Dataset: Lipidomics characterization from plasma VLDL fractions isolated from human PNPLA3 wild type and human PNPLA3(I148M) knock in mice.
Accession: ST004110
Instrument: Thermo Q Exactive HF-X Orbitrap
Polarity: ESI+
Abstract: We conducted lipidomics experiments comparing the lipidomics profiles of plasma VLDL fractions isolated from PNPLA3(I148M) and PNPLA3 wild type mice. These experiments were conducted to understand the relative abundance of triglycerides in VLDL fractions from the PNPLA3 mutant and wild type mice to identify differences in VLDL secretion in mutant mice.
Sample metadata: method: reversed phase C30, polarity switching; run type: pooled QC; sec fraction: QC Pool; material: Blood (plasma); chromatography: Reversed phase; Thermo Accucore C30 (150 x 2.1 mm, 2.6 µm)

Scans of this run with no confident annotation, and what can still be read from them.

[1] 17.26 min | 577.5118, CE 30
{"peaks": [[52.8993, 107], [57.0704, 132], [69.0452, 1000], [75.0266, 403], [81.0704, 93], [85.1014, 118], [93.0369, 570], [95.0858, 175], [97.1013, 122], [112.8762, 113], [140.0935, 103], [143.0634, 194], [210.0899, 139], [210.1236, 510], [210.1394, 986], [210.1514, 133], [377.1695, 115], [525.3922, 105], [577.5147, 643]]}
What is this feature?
Low-mass fragments fit 140.0935 C5H10N5+, 97.1013 C7H13+, 95.0858 C7H11+, 85.1014 C6H13+, 81.0704 C6H9+, 69.0452 C3H5N2+, 57.0704 C4H9+.

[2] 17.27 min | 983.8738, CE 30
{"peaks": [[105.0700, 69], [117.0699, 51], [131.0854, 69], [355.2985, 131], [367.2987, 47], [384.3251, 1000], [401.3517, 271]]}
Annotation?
Low-mass fragments fit 131.0854 C10H11+, 117.0699 C9H9+, 105.0700 C8H9+.

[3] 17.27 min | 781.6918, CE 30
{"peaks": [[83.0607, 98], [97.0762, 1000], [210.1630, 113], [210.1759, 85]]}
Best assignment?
Low-mass fragments fit 97.0762 C5H9N2+, 83.0607 C4H7N2+.

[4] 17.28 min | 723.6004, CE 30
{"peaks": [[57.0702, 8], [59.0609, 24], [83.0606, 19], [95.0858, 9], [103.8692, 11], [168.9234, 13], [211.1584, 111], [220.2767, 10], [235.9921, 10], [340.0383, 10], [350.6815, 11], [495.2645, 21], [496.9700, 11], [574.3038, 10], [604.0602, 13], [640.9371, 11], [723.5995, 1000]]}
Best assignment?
Low-mass fragments fit 95.0858 C7H11+, 83.0606 C4H7N2+, 59.0609 C2H7N2+, 57.0702 C4H9+.

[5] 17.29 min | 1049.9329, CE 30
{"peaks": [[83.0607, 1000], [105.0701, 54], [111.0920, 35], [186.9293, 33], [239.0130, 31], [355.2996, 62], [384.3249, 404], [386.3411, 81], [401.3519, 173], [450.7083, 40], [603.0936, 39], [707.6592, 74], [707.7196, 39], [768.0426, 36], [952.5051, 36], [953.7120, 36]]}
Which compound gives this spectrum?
Low-mass fragments fit 105.0701 C8H9+, 83.0607 C4H7N2+.

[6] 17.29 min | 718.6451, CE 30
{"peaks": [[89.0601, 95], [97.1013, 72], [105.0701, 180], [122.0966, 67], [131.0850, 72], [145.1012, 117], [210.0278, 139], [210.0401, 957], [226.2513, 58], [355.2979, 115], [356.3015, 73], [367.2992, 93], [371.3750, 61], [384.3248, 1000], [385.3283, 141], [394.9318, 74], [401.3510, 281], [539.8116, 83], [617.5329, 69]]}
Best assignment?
Low-mass fragments fit 145.1012 C11H13+, 122.0966 C8H12N+, 105.0701 C8H9+, 97.1013 C7H13+, 89.0601 C4H9O2+.

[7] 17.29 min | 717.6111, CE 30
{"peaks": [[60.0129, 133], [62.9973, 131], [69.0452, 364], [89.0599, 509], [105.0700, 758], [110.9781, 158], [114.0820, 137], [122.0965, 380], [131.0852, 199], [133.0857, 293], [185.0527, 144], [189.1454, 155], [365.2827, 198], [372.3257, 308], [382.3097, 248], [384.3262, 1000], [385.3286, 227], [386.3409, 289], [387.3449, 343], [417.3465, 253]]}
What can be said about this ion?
Low-mass fragments fit 133.0857 C6H13O3+, 131.0852 C10H11+, 122.0965 C8H12N+, 105.0700 C8H9+, 89.0599 C4H9O2+, 69.0452 C3H5N2+.

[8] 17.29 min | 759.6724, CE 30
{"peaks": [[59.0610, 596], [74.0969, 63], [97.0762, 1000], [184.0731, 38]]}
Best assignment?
Low-mass fragments fit 97.0762 C5H9N2+, 74.0969 C4H12N+. The spectrum may be mixed.

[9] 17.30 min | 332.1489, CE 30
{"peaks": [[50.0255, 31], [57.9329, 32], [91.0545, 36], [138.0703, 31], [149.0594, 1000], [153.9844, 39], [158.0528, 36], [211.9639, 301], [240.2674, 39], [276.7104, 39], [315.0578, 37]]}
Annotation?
Best ion formula, uncertain: C18H22NO5+.
Annotated peaks: m/z 149.0594 C9H9O2+

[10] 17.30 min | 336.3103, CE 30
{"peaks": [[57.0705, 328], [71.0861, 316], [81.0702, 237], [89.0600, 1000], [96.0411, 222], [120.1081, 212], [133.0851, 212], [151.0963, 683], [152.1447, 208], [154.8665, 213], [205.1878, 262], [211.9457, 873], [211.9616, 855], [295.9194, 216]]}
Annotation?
Tentatively Triethylene Glycol Monododecyl Ether, CCCCCCCCCCCCOCCOCCOCCO or a related isomer (C18H38O4, [M+NH4]+).

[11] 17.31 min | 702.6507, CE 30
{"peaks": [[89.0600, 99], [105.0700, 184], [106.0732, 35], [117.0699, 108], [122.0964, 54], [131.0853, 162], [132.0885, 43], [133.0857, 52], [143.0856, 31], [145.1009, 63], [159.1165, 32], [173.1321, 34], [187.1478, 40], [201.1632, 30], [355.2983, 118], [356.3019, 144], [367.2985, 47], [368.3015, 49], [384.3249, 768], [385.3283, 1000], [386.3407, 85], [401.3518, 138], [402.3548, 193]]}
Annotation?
Low-mass fragments fit 145.1009 C11H13+, 133.0857 C6H13O3+, 131.0853 C10H11+, 122.0964 C8H12N+, 117.0699 C9H9+, 105.0700 C8H9+, 89.0600 C4H9O2+. The spectrum may be mixed.

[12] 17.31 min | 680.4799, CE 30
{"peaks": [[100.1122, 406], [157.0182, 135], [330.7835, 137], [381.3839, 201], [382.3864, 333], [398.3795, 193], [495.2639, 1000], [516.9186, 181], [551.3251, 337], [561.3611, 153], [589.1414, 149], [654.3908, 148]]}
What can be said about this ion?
Best ion formula, uncertain: C42H67NO4P+. Another ion of the same compound would help confirm this.

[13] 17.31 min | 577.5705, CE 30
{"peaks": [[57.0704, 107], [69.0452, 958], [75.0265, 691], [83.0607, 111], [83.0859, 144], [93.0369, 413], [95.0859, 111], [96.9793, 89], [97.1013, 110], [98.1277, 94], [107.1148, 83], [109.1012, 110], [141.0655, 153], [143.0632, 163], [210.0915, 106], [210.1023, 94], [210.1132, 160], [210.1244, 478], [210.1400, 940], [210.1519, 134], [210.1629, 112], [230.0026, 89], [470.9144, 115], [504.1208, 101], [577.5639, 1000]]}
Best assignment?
Low-mass fragments fit 141.0655 C6H9N2O2+, 109.1012 C8H13+, 97.1013 C7H13+, 95.0859 C7H11+, 83.0859 C6H11+, 83.0607 C4H7N2+, 69.0452 C3H5N2+, 57.0704 C4H9+.

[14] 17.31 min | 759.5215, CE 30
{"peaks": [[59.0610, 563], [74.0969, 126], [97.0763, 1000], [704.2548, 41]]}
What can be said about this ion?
Low-mass fragments fit 97.0763 C5H9N2+, 74.0969 C4H12N+.

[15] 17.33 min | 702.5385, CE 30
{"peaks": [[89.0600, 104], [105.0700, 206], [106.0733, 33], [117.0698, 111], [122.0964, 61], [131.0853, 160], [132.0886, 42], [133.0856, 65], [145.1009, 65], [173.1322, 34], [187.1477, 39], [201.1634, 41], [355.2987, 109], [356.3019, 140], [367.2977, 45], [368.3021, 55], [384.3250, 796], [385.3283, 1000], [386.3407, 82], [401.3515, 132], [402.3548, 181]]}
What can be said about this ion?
Low-mass fragments fit 145.1009 C11H13+, 133.0856 C6H13O3+, 131.0853 C10H11+, 122.0964 C8H12N+, 117.0698 C9H9+, 105.0700 C8H9+, 89.0600 C4H9O2+. The spectrum may be mixed.

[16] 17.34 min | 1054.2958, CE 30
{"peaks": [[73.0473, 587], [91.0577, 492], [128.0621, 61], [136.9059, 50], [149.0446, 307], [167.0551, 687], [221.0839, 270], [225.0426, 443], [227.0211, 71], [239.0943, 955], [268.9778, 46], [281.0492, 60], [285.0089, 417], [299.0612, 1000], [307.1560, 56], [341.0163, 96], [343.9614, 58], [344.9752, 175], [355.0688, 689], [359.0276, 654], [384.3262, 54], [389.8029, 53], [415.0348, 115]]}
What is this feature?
Reads as siloxane background ion.
